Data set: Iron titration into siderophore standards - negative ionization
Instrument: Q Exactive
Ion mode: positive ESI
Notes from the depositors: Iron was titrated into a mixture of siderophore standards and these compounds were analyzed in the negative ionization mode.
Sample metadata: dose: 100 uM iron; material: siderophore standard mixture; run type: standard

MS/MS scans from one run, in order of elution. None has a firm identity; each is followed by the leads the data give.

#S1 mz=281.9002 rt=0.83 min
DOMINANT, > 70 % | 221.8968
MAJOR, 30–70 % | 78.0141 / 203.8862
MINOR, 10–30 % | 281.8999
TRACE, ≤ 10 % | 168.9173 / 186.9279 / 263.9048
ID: Reads as inorganic or metal-containing ion. Confidence 0.80.

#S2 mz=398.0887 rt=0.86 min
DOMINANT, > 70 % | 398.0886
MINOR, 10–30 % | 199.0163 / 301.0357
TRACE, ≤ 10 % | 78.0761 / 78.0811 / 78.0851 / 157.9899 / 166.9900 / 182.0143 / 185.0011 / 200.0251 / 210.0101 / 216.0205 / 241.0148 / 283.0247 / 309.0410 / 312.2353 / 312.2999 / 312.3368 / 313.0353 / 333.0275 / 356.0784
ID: Precursor loses C2H2O to 356.0784.

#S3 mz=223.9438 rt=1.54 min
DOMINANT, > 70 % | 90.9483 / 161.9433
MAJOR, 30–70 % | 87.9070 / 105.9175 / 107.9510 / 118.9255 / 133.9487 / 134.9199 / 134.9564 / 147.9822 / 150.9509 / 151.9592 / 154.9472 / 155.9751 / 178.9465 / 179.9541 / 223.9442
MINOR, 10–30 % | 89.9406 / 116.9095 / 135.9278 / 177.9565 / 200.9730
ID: Reads as inorganic or metal-containing ion. Confidence 0.80.

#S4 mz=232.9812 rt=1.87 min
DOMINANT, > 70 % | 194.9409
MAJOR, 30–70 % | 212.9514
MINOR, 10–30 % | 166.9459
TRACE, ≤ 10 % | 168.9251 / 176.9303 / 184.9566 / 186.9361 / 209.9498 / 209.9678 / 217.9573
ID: Reads as inorganic or metal-containing ion. Confidence 0.80.

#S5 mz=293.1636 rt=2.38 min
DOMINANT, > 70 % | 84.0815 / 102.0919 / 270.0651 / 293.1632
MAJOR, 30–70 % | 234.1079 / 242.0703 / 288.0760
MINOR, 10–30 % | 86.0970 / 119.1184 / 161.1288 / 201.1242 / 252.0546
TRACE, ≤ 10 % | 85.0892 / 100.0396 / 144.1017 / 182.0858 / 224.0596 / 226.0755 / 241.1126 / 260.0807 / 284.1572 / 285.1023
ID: Low-mass fragments fit 161.1288 C7H17N2O2+, 144.1017 C7H14NO2+, 119.1184 C5H15N2O+, 102.0919 C5H12NO+, 100.0396 C4H6NO2+, 86.0970 C5H12N+.

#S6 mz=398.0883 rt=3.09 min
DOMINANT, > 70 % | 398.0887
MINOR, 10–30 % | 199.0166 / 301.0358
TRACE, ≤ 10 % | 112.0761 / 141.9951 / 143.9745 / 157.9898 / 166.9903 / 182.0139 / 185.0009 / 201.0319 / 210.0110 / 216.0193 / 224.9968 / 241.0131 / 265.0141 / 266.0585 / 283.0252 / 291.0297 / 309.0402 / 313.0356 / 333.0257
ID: Low-mass fragments fit 112.0761 C6H10NO+.

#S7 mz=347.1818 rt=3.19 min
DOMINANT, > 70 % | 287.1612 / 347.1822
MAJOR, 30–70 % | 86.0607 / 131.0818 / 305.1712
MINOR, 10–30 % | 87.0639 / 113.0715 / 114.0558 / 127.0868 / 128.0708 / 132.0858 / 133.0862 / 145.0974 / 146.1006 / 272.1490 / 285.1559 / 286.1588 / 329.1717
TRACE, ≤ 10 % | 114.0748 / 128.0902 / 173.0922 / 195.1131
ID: Tentative formulas, best first: C15H27N2O7+ 0.82. The first would be C15H26N2O7 as [M+H]+. Assuming C15H27N2O7+: fragments: 329.1717 C15H25N2O6+, 305.1712 C13H25N2O6+, 287.1612 C13H23N2O5+, 272.1490 C13H22NO5+, 195.1131 C10H15N2O2+, 173.0922 C7H13N2O3+, 145.0974 C6H13N2O2+, 133.0862 C6H13O3+, 131.0818 C5H11N2O2+, 128.0708 C6H10NO2+, 127.0868 C6H11N2O+, 114.0558 C5H8NO2+, 113.0715 C5H9N2O+, 86.0607 C4H8NO+. Precursor loses H2O to 329.1717, C2H2O to 305.1712, C2H4O2 to 287.1612, C2H5NO2 to 272.1490.

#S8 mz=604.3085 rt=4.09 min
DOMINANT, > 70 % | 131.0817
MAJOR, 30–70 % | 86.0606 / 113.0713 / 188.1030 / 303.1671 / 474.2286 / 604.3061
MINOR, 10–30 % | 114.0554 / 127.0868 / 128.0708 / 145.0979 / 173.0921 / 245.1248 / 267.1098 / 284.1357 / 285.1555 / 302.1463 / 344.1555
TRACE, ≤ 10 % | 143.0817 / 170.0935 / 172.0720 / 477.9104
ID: Low-mass fragments fit 173.0921 C7H13N2O3+, 172.0720 C6H10N3O3+, 145.0979 C6H13N2O2+, 143.0817 C6H11N2O2+, 131.0817 C5H11N2O2+, 128.0708 C6H10NO2+, 127.0868 C6H11N2O+, 114.0554 C5H8NO2+, 113.0713 C5H9N2O+, 86.0606 C4H8NO+.

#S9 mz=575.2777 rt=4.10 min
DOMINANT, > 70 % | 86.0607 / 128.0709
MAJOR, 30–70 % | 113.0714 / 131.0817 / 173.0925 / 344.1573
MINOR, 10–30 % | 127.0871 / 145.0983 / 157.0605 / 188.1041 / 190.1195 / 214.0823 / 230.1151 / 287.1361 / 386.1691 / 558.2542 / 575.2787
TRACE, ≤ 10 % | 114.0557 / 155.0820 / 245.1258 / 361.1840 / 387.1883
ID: Tentative formulas, best first: C22H39N8O10+ 0.15. Low-mass fragments fit 173.0925 C7H13N2O3+, 155.0820 C7H11N2O2+, 131.0817 C5H11N2O2+, 128.0709 C6H10NO2+, 127.0871 C6H11N2O+, 113.0714 C5H9N2O+.

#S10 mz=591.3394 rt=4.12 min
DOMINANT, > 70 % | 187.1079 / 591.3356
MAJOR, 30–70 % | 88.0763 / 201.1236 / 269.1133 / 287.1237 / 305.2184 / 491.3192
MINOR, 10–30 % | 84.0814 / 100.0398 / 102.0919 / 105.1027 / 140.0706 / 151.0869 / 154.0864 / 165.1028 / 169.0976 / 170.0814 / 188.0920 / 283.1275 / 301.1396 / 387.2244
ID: Low-mass fragments fit 170.0814 C8H12NO3+, 169.0976 C8H13N2O2+, 165.1028 C9H13N2O+, 154.0864 C8H12NO2+, 151.0869 C8H11N2O+, 140.0706 C7H10NO2+, 105.1027 C4H13N2O+, 102.0919 C5H12NO+, 100.0398 C4H6NO2+, 88.0763 C4H10NO+, 84.0814 C5H10N+.

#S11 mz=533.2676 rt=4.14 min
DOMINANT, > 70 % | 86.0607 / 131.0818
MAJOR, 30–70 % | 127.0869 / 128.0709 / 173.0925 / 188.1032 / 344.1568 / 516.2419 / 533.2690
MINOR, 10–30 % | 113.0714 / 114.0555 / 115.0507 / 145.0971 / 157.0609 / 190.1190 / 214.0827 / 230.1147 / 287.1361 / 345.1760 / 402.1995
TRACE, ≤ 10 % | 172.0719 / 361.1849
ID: Ion C20H37N8O9+, likely [M+H]+ of C20H36N8O9; structure open. Confidence 0.79.
Peak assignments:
  533.2690 C20H37N8O9+ (precursor)
  516.2419 C20H34N7O9+ (NH3 lost)
  402.1995 C16H28N5O7+
  345.1760 C12H23N7O5+•
  344.1568 C13H22N5O6+
  214.0827 C8H12N3O4+
  190.1190 C7H16N3O3+
  188.1032 C7H14N3O3+
  173.0925 C7H13N2O3+
  172.0719 C6H10N3O3+
  157.0609 C6H9N2O3+
  145.0971 C6H13N2O2+
  131.0818 C5H11N2O2+
  128.0709 C6H10NO2+
  127.0869 C6H11N2O+
  115.0507 C4H7N2O2+
  114.0555 C5H8NO2+
  113.0714 C5H9N2O+
  86.0607 C4H8NO+

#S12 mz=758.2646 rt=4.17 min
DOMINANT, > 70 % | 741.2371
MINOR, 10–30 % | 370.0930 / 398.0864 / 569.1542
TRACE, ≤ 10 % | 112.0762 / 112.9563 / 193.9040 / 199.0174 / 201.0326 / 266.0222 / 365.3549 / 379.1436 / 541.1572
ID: Low-mass fragments fit 112.0762 C6H10NO+.

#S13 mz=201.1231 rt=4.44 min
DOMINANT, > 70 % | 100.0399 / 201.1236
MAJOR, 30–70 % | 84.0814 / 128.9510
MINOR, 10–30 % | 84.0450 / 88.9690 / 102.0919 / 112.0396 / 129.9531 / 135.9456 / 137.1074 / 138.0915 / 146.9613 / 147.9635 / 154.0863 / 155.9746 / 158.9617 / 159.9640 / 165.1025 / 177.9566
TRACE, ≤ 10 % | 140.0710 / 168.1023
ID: [M+H]+ of C9H16N2O3; best candidate, uncertain: 1-[5-(hydroxyamino)pentyl]pyrrolidine-2,5-dione, O=C1CCC(=O)N1CCCCCNO. Confidence 0.68.
Chance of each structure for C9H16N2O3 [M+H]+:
  1-[5-(hydroxyamino)pentyl]pyrrolidine-2,5-dione, O=C1CCC(=O)N1CCCCCNO, p=0.68
  not listed, p=0.32
Peak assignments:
  201.1236 C9H17N2O3+ (precursor)
  165.1025 C9H13N2O+ (2 H2O lost)
  154.0863 C8H12NO2+ (CH5NO lost)
  140.0710 C7H10NO2+ (C2H7NO lost)
  138.0915 C8H12NO+ (CH5NO2 lost)
  137.1074 C8H13N2+ (CH2O2 + H2O lost)
  112.0396 C5H6NO2+ (C4H11NO lost)
  102.0919 C5H12NO+ (C4H5NO2 lost)
  100.0399 C4H6NO2+
  84.0814 C5H10N+
  84.0450 C4H6NO+

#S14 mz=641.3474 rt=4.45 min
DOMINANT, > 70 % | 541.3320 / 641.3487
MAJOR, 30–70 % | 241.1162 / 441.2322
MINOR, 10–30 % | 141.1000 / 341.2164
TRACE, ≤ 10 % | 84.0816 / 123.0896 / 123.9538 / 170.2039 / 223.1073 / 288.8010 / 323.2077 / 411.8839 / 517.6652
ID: Tentatively Desferrioxamine G1, NCCCCCN(O)C(=O)CCC(O)=NCCCCCN(O)C(=O)CCC(O)=NCCCCCN(O)C(=O)CCC(=O)O or a related isomer (C27H50N6O10, [M+Na]+). Likely class: Fatty Acyls. Confidence 0.62.
Chance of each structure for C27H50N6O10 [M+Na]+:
  Desferrioxamine G1, NCCCCCN(O)C(=O)CCC(O)=NCCCCCN(O)C(=O)CCC(O)=NCCCCCN(O)C(=O)CCC(=O)O, p=0.39
  not listed, p=0.61
Peak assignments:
  641.3487 C27H50N6NaO10+ (precursor)
  541.3320 C23H46N6NaO7+
  341.2164 C14H30N4NaO4+
  241.1162 C9H18N2NaO4+
  223.1073 C11H15N2O3+
  141.1000 C5H14N2NaO+
  123.0896 C5H12N2Na+
  84.0816 C5H10N+

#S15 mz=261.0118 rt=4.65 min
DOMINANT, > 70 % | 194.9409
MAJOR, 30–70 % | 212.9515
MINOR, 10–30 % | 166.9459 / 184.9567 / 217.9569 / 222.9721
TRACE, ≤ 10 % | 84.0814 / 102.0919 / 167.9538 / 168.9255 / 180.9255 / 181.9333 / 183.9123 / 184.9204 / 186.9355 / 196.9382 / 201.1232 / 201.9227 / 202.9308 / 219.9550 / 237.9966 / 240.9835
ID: Reads as inorganic or metal-containing ion. Confidence 0.80.

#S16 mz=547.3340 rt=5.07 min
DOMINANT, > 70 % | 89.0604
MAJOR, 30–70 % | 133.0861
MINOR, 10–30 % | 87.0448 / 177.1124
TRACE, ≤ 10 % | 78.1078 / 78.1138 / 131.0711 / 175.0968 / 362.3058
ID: Likely dodecaethylene glycol, OCCOCCOCCOCCOCCOCCOCCOCCOCCOCCOCCOCCO (C24H50O13, [M+H]+). Likely class: Organooxygen compounds. Confidence 0.84.
Chance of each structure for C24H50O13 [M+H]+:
  dodecaethylene glycol, OCCOCCOCCOCCOCCOCCOCCOCCOCCOCCOCCOCCO, p=0.84
  not listed, p=0.16
Peak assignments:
  177.1124 C8H17O4+ (piece *CCOCCOCCOCCO)
  133.0861 C6H13O3+ (piece *CCOCCOCCO)
  89.0604 C4H9O2+ (piece *CCOCCO)
  87.0448 C4H7O2+

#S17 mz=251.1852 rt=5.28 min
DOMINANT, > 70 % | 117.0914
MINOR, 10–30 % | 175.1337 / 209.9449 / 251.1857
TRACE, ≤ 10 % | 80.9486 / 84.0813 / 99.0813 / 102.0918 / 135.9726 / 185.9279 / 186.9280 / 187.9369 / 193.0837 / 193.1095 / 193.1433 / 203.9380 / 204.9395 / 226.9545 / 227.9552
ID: Tentative formulas, best first: C12H27O5+ 0.09. Low-mass fragments fit 117.0914 C6H13O2+, 102.0918 C5H12NO+, 84.0813 C5H10N+.

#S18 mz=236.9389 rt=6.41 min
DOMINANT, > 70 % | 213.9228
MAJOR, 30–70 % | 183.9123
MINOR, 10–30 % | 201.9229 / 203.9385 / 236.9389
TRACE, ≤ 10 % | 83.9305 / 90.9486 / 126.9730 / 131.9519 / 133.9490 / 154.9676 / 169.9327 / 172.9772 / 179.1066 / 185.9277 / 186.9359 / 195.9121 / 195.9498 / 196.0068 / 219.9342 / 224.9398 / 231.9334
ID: Reads as inorganic or metal-containing ion. Confidence 0.80.

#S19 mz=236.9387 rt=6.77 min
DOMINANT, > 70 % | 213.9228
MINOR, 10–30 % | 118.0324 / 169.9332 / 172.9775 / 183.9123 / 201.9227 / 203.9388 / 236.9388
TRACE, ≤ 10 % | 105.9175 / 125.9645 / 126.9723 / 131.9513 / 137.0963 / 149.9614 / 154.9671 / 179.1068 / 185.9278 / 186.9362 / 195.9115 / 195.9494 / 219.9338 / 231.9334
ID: Reads as inorganic or metal-containing ion. Confidence 0.80.

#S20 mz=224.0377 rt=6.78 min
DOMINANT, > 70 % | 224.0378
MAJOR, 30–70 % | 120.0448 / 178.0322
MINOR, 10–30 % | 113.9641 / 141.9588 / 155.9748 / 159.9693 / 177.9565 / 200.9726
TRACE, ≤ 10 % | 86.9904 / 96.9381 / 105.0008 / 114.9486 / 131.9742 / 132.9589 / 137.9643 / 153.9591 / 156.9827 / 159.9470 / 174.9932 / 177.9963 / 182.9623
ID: [M+H]+ of C10H9NO3S; best candidate, uncertain: Dihydroaeruginoic acid, O=C(O)C1CSC(c2ccccc2O)=N1. Likely class: Carboxylic acids and derivatives. Confidence 0.67.
Chance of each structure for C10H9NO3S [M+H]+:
  Dihydroaeruginoic acid, O=C(O)C1CSC(c2ccccc2O)=N1, p=0.67
  O=C(O)C1CN=C(c2ccc(O)cc2)S1, p=0.04
  O=C(O)C1CN=C(c2ccccc2O)S1, p=0.03
  not listed, p=0.26
Peak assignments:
  224.0378 C10H10NO3S+ (precursor)
  178.0322 C9H8NOS+ (CH2O2 lost)
  156.9827 C5H3NO3S+•
  141.9588 C4NO3S+ (C6H10 lost)
  131.9742 C3H2NO3S+ (C7H8 lost)
  120.0448 C7H6NO+
  113.9641 C3NO2S+
  86.9904 C3H3OS+

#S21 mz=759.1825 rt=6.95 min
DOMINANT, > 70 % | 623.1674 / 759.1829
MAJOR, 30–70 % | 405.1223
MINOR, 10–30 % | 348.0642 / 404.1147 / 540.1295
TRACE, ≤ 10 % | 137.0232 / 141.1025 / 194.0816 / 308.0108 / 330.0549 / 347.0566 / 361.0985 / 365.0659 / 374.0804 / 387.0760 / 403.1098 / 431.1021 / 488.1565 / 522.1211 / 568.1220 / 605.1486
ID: Tentative formulas, best first: C41H31N2O13+ 0.08. Low-mass fragments fit 137.0232 C7H5O3+.

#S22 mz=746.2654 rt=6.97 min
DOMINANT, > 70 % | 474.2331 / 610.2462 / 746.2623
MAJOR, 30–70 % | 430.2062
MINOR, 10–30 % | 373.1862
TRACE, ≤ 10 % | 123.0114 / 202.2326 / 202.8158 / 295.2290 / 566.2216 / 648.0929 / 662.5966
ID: Tentative formulas, best first: C36H44NO16+ 0.66. Assuming C36H44NO16+: main product ions: 474.2331 C22H36NO10+, 373.1862 C18H29O8+.
